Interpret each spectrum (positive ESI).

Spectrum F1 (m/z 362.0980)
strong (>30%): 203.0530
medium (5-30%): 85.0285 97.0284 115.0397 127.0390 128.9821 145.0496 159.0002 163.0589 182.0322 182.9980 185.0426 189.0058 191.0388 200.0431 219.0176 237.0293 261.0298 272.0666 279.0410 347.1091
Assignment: Low-mass fragments fit 115.0397 C5H7O3+, 85.0285 C4H5O2+. Observed at 26 s.

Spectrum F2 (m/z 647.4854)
strong (>30%): 647.4853 [precursor]
medium (5-30%): 293.2106 [C16H30NaO3+] 321.2412 [C18H34NaO3+] 355.2844 419.2784 [C23H40NaO5+] 559.4332 [C33H60NaO5+ (C4H8O2 lost)]
weak (<5%): 294.2144 327.2519 [C17H36NaO4+] 393.2577 421.2975 [C25H41O5+] 447.3082 [C25H44NaO5+] 531.3992 537.4526 560.4364 561.4421
Assignment: Best ion formula, uncertain: C37H68NaO7+. Observed at 671 s.

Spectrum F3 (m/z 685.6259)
strong (>30%): 384.3269 [C26H42NO+] 386.3428 [C26H44NO+]
medium (5-30%): 105.0697 [C8H9+] 385.3301 387.3457 401.3541 [C26H45N2O+] 403.3686 [C26H47N2O+] 404.3733 667.6142 [C44H79N2O2+ (H2O lost)] 668.6200
weak (<5%): 131.0869 355.3023 [C25H39O+] 388.3484 402.3561
Assignment: Best ion formula, uncertain: C44H81N2O3+. Estimated probability 0.59. Observed at 664 s.
Structure candidates for C44H80N2O3 [M+H]+, most likely first: CCCCCCCCCCCCCCCCCC(=O)NCc1cccc(CNC(=O)CCCCCCCCCCC(O)CCCCCC)c1, p=26%; something else, p=74%

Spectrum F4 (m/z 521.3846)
strong (>30%): 327.2537 521.3828 [precursor]
medium (5-30%): 347.1792 355.2864 [C21H39O4+]
Assignment: Best ion formula, uncertain: C29H54NaO6+. Observed at 644 s.

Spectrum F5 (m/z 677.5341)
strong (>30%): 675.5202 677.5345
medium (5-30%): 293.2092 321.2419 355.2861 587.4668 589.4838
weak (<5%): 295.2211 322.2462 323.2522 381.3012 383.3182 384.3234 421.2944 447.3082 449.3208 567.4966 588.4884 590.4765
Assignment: Best ion formula, uncertain: C39H74NaO7+. Observed at 703 s.

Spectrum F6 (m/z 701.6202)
strong (>30%): 384.3271 [C26H42NO+] 385.3307 401.3534 [C26H45N2O+] 665.5975 [C44H77N2O2+ (2 H2O lost)]
medium (5-30%): 355.3000 [C25H39O+] 402.3582 666.6016
weak (<5%): 105.0708 [C8H9+] 117.0680 131.0862 [C10H11+] 356.3038 367.3008 386.3338 403.3593 667.6041
Assignment: Best ion formula, uncertain: C44H81N2O4+. Estimated probability 0.67. Observed at 574 s.
Structure candidates for C44H80N2O4 [M+H]+, most likely first: CCCCCCC(O)CCCCCCCCCCC(=O)NCc1cccc(CNC(=O)CCCCCCCCCCC(O)CCCCCC)c1, p=28%; CCCCCCC(O)CCCCCCCCCCC(=O)NCc1ccc(CNC(=O)CCCCCCCCCCC(O)CCCCCC)cc1, p=17%; CCCCCCCC(O)CCCCCCCCCC(=O)NCc1cccc(CNC(=O)CCCCCCCCCC(O)CCCCCCC)c1, p=3%; something else, p=52%

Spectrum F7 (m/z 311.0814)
strong (>30%): 108.0448 [C6H6NO+] 156.0113 [C6H6NO2S+] 156.0775 [C6H10N3O2+]
medium (5-30%): 92.0500 [C6H6N+] 141.0536 147.0443 [C9H7O2+] 154.0627 157.0835 173.0565 [C6H9N2O4+] 218.0211 245.1037 [C12H13N4O2+ (H2O2S lost)] 311.0787 [precursor]
weak (<5%): 109.0495 135.0848 155.0680 157.0484 230.0787
Assignment: Likely Sulfadimethoxine, COc1cc(NS(=O)(=O)c2ccc(N)cc2)nc(OC)n1 (C12H14N4O4S, [M+H]+). Estimated probability 0.78. Observed at 263 s.
Structure candidates for C12H14N4O4S [M+H]+, most likely first: Sulfadimethoxine, COc1cc(NS(=O)(=O)c2ccc(N)cc2)nc(OC)n1, p=78%; sulphamoprine, COc1cc(OC)nc(NS(=O)(=O)c2ccc(N)cc2)n1, p=9%; Sulfadoxine, COc1ncnc(NS(=O)(=O)c2ccc(N)cc2)c1OC, p=5%; something else, p=8%

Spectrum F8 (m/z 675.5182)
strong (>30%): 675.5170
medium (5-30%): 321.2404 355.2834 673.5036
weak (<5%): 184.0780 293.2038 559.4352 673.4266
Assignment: Best ion formula, uncertain: C39H72NaO7+. This scan alone may not settle the call. Observed at 694 s.

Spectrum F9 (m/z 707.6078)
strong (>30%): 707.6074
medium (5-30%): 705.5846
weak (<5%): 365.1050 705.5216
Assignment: Best ion formula, uncertain: C44H84ClN2S+. This scan alone may not settle the call. Observed at 666 s.

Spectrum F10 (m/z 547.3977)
strong (>30%): 547.3972 [precursor]
medium (5-30%): 243.1593 [C13H23O4+] 265.1416 [C13H22NaO4+] 298.3447 409.3289 [C23H46NaO4+] 437.3661 [C27H49O4+] 438.3657 459.3439 [C27H48NaO4+ (C4H8O2 lost)]
weak (<5%): 99.0797 135.1181 [C10H15+] 244.1640 410.3413 545.4055
Assignment: Best ion formula, uncertain: C31H56NaO6+. Observed at 652 s.

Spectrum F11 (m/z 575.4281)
strong (>30%): 575.4286 [precursor]
medium (5-30%): 271.1898 [C13H28NaO4+] 293.1709 437.3617 [C25H50NaO4+] 438.3610 459.3470 [C27H48NaO4+]
weak (<5%): 123.0431 [C5H8NaO2+] 299.2253 325.2406 383.3133 [C21H44NaO4+] 466.3952 573.4869
Assignment: Best ion formula, uncertain: C33H60NaO6+. Observed at 677 s.

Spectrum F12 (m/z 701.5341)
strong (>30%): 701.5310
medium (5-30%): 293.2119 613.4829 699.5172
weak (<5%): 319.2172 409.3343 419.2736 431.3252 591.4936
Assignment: Best ion formula, uncertain: C41H74NaO7+. This scan alone may not settle the call. Observed at 699 s.

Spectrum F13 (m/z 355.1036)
strong (>30%): 163.0391 [C9H7O3+] 195.0884
medium (5-30%): 131.0000 135.0450 [C8H7O2+] 138.0663 145.0303 149.0120 164.0430
weak (<5%): 117.0357 167.0231 196.0902
Assignment: Tentatively Chlorogenic Acid, O=C(C=Cc1ccc(O)c(O)c1)OC1CC(O)(C(=O)O)CC(O)C1O (C16H18O9, [M+H]+). Another ion of the same compound would help confirm this. Estimated probability 0.69. Observed at 124 s.

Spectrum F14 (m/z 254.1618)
strong (>30%): 195.1134 [C10H15N2O2+ (CH5N3 lost)]
medium (5-30%): 98.0612 [C5H8NO+] 125.0714 [C6H9N2O+] 167.1182 [C9H15N2O+ (C2H5N3O lost)] 196.1166 254.1617 [precursor]
weak (<5%): 70.0666 122.0967 154.0741 168.1219 194.1294 [C10H16N3O+ (CH4N2O lost)]
Assignment: [M+H]+ of C11H19N5O2; a weak lead is Verpacamide A, NC(N)=NCCCC1NC(=O)C2CCCN2C1=O or something close to it. Estimated probability 0.68. Observed at 25 s.
Structure candidates for C11H19N5O2 [M+H]+, most likely first: Verpacamide A, NC(N)=NCCCC1NC(=O)C2CCCN2C1=O, p=68%; something else, p=32%

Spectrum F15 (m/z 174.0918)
strong (>30%): 144.0816 [C10H10N+ (CH2O lost)] 174.0921 [precursor]
medium (5-30%): 94.0651 [C6H8N+ (C5H4O lost)] 107.0732 [C7H9N+•] 125.0478 132.0786 146.0981
weak (<5%): 145.0809
Assignment: Best ion formula, uncertain: C11H12NO+. The call may need more than this one scan. Estimated probability 0.84. Observed at 41 s.

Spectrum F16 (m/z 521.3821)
strong (>30%): 521.3835 [precursor]
medium (5-30%): 155.1454 183.1735 211.2046 298.3488 299.2227 [C17H31O4+] 321.2050 [C17H30NaO4+] 327.2520 [C17H36NaO4+] 383.3161 411.3459 [C23H48NaO4+] 412.3536 433.3268
weak (<5%): 127.1168 384.3252
Assignment: Best ion formula, uncertain: C29H54NaO6+. Observed at 647 s.

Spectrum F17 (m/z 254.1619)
strong (>30%): 125.0714 [C6H9N2O+] 167.1185 [C9H15N2O+ (C2H5N3O lost)] 195.1135 [C10H15N2O2+ (CH5N3 lost)]
medium (5-30%): 98.0607 [C5H8NO+] 166.1337 [C9H16N3+ (C2H4N2O2 lost)] 168.1218 194.1289 [C10H16N3O+ (CH4N2O lost)] 196.1167 254.1612 [precursor]
weak (<5%): 70.0667 122.0969 [C8H12N+] 153.0658 154.0738 220.1095
Assignment: [M+H]+ of C11H19N5O2; a weak lead is Verpacamide A, NC(N)=NCCCC1NC(=O)C2CCCN2C1=O or something close to it. Estimated probability 0.58. Observed at 22 s.
Structure candidates for C11H19N5O2 [M+H]+, most likely first: Verpacamide A, NC(N)=NCCCC1NC(=O)C2CCCN2C1=O, p=58%; something else, p=42%

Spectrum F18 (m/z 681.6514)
strong (>30%): 381.3841 [C24H49N2O+] 645.6298 [C42H81N2O2+ (2 H2O lost)] 646.6333
medium (5-30%): 100.1130 [C6H14N+] 364.3586 [C24H46NO+] 382.3879 647.6353 663.6383 664.6429
weak (<5%): 365.3646 383.3887 681.6525 [precursor]
Assignment: [M+H]+ of C42H84N2O4; a weak lead is CCCCCCC(O)CCCCCCCCCCC(=O)NCCCCCCNC(=O)CCCCCCCCCCC(O)CCCCCC or something close to it. Estimated probability 0.51. Observed at 578 s.
Structure candidates for C42H84N2O4 [M+H]+, most likely first: CCCCCCC(O)CCCCCCCCCCC(=O)NCCCCCCNC(=O)CCCCCCCCCCC(O)CCCCCC, p=51%; CCCCCCCCC(O)CCCCCCCCC(=O)NCCCCCCNC(=O)CCCCCCCCC(O)CCCCCCCC, p=4%; something else, p=45%

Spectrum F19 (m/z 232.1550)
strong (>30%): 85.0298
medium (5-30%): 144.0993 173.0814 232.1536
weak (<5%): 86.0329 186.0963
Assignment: Ion formula C11H22NO4+; adduct and structure open. Observed at 40 s.

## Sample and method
Source given for the study: food fermentation metagenome
Acquired on: maXis
Preparation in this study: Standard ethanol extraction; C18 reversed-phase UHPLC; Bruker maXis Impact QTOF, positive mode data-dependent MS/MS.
Study design: Beverage samples (teas, coffees, juices, sodas, milks, beers, wines, fermented drinks) were profiled by untargeted LC-MS/MS after ethanol extraction. The study catalogues food metabolomes for a food ontology; there is no treatment design.
Material: mocha frappaccino, starbucks
Method: C18 UHPLC, positive mode, maXis Impact
Beverage type: complex
Extract: ethanol
Study: GFOP - Food - Beverage - plate28 beverage
